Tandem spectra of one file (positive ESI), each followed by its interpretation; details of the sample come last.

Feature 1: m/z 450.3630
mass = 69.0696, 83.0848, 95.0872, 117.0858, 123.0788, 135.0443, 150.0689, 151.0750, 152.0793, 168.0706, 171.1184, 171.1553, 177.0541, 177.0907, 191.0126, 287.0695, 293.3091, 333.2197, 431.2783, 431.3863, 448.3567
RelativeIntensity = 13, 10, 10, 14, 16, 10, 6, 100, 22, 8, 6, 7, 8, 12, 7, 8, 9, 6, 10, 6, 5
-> Ion formula probably C28H49O4+. What was isolated is the M+1 isotope of that ion. (p = 0.61). Observed at 1395 s.

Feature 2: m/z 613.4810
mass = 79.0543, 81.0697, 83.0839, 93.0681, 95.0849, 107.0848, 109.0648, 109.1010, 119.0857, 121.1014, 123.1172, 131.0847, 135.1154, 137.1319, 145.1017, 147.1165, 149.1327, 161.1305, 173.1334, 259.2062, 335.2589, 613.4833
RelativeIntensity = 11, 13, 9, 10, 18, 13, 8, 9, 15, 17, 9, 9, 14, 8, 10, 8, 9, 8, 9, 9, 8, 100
ion = C6H7+, C6H9+, -, -, C7H11+, C8H11+, C7H9O+, C8H13+, C9H11+, C9H13+, C9H15+, C10H11+, -, C10H17+, C11H13+, C11H15+, C11H17+, -, -, C18H27O+, C21H35O3+, C39H65O5+ (precursor)
-> Ion formula probably C39H65O5+. Observed at 1452 s.

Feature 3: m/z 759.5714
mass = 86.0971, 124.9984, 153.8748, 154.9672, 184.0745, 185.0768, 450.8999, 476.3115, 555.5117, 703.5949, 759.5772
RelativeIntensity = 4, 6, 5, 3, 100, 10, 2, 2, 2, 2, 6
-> Lipid PC 34:2 (C42H80NO8P, [M+H]+); chains and positions are not fixed. What was isolated is the M+1 isotope of that ion. (p = 0.92). Observed at 1155 s.

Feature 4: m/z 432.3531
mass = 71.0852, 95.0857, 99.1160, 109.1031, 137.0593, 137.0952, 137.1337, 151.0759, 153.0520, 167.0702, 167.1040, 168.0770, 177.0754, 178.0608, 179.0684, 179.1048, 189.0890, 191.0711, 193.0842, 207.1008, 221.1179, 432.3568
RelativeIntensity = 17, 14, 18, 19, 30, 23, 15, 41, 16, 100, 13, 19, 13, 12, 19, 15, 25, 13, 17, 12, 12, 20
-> Ion formula probably C28H47O3+. What was isolated is the M+1 isotope of that ion. (p = 0.84). Observed at 1490 s.

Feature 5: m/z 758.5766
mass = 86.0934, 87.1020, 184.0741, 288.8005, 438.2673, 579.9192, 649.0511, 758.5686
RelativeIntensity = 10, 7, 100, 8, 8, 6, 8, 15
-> Ion formula probably C41H81N3O7P+. Observed at 1056 s.

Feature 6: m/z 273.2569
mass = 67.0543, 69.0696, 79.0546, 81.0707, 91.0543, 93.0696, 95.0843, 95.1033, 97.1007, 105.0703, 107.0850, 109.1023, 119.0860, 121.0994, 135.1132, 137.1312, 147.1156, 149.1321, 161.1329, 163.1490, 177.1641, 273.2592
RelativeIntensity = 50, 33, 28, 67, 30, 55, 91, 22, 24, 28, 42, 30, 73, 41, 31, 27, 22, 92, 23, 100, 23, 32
ion = C5H7+, C5H9+, C6H7+, -, C7H7+, C7H9+, C7H11+, -, C7H13+, C8H9+, C8H11+, -, C9H11+, -, -, C10H17+, C11H15+, C11H17+, C12H17+, -, C13H21+ (loss of C7H12), C20H33+ (precursor)
-> Ion formula C20H33+; adduct and structure open. (p = 1.00). Observed at 1499 s.

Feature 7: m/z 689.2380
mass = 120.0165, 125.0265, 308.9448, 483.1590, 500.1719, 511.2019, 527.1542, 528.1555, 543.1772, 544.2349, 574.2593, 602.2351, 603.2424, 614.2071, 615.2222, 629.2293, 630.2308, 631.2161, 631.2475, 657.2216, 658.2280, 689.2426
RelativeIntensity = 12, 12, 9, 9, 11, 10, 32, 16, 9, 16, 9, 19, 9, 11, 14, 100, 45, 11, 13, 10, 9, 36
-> Precursor loses C2H5NO2 to 614.2071. Observed at 1283 s.

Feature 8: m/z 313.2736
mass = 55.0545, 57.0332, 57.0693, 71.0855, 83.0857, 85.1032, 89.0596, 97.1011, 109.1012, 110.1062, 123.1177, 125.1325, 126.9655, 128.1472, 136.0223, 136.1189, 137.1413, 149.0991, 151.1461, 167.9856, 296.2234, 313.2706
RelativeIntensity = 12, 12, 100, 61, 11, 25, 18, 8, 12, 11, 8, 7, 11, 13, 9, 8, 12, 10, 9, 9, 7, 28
ion = C4H7+, C3H5O+, C4H9+, C5H11+, C6H11+, -, -, C7H13+, C8H13+, -, -, C9H17+, -, -, -, -, -, -, -, -, -, C19H37O3+ (precursor)
-> Ion formula C19H37O3+; adduct and structure open. (p = 0.96). Observed at 1064 s.

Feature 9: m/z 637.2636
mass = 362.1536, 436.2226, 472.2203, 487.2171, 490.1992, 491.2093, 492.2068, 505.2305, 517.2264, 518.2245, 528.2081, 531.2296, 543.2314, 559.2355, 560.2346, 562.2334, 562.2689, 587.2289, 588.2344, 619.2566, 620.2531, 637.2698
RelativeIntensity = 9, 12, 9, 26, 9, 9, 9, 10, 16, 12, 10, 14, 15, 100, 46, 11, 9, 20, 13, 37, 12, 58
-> Precursor loses H2O to 619.2566, C2H5NO2 to 562.2334. Observed at 1485 s.

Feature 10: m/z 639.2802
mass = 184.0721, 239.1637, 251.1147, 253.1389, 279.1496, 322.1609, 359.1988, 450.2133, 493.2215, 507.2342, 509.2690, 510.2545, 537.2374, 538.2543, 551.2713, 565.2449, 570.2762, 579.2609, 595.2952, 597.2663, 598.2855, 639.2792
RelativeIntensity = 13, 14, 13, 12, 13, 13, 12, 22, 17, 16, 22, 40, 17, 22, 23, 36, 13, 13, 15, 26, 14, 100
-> Precursor loses C2H4O2 to 579.2609, C6H10O4 to 493.2215. Observed at 1353 s.

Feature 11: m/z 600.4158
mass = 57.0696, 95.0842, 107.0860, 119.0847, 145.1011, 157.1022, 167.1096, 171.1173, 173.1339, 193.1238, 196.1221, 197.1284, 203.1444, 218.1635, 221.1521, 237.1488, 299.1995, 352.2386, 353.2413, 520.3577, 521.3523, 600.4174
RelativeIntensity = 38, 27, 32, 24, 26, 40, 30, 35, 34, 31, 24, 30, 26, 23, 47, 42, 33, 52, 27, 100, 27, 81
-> Low-mass fragments fit 171.1173 C13H15+, 145.1011 C11H13+, 119.0847 C9H11+, 107.0860 C8H11+, 57.0696 C4H9+. Observed at 1440 s.

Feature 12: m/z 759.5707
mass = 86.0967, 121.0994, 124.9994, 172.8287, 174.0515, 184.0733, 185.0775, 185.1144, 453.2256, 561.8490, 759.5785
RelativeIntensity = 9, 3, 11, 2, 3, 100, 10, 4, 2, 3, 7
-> Tentatively the lipid PC 34:2 (C42H80NO8P, [M+H]+). What was isolated is the M+1 isotope of that ion. (p = 0.50). Observed at 1185 s.

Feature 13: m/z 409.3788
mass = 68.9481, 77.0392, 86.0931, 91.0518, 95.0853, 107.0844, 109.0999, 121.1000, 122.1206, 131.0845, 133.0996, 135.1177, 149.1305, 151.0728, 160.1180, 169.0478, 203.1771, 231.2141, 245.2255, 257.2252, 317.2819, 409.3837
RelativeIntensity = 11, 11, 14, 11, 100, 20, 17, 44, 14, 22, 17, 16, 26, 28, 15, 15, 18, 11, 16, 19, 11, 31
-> Ion formula probably C30H49+. This scan alone may not settle the call. Observed at 1413 s.

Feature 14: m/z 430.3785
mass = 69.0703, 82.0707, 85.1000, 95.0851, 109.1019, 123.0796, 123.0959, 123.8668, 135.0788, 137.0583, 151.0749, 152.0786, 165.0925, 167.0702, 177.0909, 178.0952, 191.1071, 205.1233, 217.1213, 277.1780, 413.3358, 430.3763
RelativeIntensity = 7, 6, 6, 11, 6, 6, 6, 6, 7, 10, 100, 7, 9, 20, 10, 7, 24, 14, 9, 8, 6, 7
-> Candidate ion formulas, none certain: C25H53NO2P+ 0.09. Low-mass fragments fit 95.0851 C7H11+, 69.0703 C5H9+. Observed at 1257 s.

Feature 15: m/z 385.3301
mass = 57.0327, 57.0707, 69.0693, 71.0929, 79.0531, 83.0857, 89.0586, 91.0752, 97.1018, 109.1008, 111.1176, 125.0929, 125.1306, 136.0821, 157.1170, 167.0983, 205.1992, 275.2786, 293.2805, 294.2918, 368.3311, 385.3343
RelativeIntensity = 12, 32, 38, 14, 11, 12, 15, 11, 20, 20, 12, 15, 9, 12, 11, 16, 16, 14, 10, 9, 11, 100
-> Low-mass fragments fit 109.1008 C8H13+, 97.1018 C7H13+, 91.0752 C4H11O2+, 83.0857 C6H11+, 69.0693 C5H9+, 57.0327 C3H5O+. Observed at 1316 s.

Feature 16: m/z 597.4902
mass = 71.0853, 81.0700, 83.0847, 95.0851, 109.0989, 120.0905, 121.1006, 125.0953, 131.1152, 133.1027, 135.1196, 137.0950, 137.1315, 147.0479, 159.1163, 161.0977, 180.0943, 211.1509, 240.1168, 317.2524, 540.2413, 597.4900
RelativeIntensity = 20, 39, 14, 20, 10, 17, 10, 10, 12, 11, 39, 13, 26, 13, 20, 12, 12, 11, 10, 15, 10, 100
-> Low-mass fragments fit 159.1163 C12H15+, 137.1315 C10H17+, 121.1006 C9H13+, 95.0851 C7H11+, 83.0847 C6H11+, 81.0700 C6H9+, 71.0853 C5H11+. Observed at 1475 s.

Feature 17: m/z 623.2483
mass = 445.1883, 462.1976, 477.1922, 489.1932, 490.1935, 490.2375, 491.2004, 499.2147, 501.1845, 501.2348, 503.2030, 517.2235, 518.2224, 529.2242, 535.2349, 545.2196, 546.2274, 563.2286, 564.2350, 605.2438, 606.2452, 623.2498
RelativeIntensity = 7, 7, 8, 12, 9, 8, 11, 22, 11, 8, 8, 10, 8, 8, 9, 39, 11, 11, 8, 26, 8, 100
ion = -, C33H24N3+, C29H25N4O3+, -, -, C33H32NO3+, C34H25N3O+•, C34H29NO3+•, -, -, C30H31O7+, -, -, C33H29N4O3+ (loss of C2H6O4), C32H31N4O4+ (loss of C3H4O3), C33H29N4O4+ (loss of C2H6O3), -, C33H31N4O5+ (loss of C2H4O2), -, -, -, C35H35N4O7+ (precursor)
-> Ion formula probably C35H35N4O7+. (p = 0.68). Observed at 1338 s.

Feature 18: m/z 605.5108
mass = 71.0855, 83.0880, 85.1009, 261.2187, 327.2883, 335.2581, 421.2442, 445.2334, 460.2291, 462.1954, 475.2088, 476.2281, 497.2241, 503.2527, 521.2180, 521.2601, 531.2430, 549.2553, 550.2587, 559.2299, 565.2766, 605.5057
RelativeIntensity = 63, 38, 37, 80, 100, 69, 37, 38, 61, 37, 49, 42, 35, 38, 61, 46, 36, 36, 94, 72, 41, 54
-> Low-mass fragments fit 85.1009 C6H13+, 71.0855 C5H11+. Observed at 1481 s.

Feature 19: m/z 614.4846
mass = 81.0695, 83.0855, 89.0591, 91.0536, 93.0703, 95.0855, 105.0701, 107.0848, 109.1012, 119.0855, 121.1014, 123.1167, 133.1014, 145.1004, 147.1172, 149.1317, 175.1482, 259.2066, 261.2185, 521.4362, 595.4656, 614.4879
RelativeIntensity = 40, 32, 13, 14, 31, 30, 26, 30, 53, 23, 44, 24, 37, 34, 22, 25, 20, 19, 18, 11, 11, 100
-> Ion formula probably C39H65O5+. Observed at 1444 s.

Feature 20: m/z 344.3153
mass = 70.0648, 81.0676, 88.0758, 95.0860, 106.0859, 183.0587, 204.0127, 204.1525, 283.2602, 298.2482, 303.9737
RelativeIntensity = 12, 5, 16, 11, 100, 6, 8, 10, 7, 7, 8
ion = C4H8N+, -, C4H10NO+, C7H11+, C4H12NO2+, -, -, -, -, -, -
-> [M+H]+ of C20H41NO3; probably N,N-bis(2-hydroxyethyl)hexadecanamide, CCCCCCCCCCCCCCCC(=O)N(CCO)CCO or a near isomer. (p = 0.74). Observed at 1314 s.
Chance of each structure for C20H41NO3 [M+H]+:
- N,N-bis(2-hydroxyethyl)hexadecanamide, CCCCCCCCCCCCCCCC(=O)N(CCO)CCO: 74%
- something else: 26%

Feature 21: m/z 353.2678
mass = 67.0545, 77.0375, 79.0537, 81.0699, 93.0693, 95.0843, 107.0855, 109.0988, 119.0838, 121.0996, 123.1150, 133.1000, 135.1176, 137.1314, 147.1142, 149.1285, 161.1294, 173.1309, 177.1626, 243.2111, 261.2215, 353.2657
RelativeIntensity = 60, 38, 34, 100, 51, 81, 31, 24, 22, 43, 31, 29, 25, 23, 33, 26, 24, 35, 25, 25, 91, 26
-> Low-mass fragments fit 137.1314 C10H17+, 107.0855 C8H11+, 93.0693 C7H9+, 81.0699 C6H9+, 79.0537 C6H7+, 67.0545 C5H7+. Observed at 1089 s.

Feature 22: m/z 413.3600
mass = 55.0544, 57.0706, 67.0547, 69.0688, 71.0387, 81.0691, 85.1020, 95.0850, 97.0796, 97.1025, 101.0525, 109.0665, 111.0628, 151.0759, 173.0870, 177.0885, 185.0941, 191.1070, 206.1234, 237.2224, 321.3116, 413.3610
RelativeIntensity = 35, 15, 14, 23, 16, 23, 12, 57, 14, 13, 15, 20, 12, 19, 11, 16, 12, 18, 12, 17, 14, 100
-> Ion formula probably C25H49O4+. Observed at 1464 s.

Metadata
Organism: Nepenthes x ventrata
Acquired on: Bruker Daltonics maXis series
Treatment: untreated (no prey)
Extract: polar (methanol buffer)
Method: concentrated injection, positive mode
Material: leaf blade
Time: 72 h
Data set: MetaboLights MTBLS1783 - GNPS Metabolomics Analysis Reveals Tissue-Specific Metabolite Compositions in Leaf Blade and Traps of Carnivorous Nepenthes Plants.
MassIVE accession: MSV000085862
